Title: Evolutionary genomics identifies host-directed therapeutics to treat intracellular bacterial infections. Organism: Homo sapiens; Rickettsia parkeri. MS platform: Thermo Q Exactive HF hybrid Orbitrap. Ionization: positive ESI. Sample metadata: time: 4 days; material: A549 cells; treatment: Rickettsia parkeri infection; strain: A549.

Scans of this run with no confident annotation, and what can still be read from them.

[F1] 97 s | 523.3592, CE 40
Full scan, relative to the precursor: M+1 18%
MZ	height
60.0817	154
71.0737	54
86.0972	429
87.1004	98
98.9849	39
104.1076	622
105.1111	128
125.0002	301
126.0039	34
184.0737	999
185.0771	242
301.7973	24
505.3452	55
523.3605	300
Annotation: Composition C26H53NO7P+; not identified further. Likely class: Glycerophospholipids. The selected precursor is its M+1 isotope peak.

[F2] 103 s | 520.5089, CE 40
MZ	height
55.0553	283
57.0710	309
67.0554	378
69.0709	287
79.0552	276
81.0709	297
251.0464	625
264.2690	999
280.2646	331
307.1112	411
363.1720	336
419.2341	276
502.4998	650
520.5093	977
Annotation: Tentative composition C34H66NO2+. The spectrum may be mixed.
Fragment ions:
  520.5093 precursor
  502.4998 C34H64NO+ (loss of H2O)
  280.2646 C18H34NO+
  81.0709 C6H9+
  79.0552 C6H7+
  69.0709 C5H9+
  67.0554 C5H7+
  57.0710 C4H9+
  55.0553 C4H7+

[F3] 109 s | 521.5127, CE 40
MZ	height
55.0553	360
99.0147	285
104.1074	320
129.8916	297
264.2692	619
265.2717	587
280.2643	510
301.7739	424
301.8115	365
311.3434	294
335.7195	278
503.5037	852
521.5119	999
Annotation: Composition C34H66NO2+; not identified further. The selected precursor is its M+1 isotope peak.
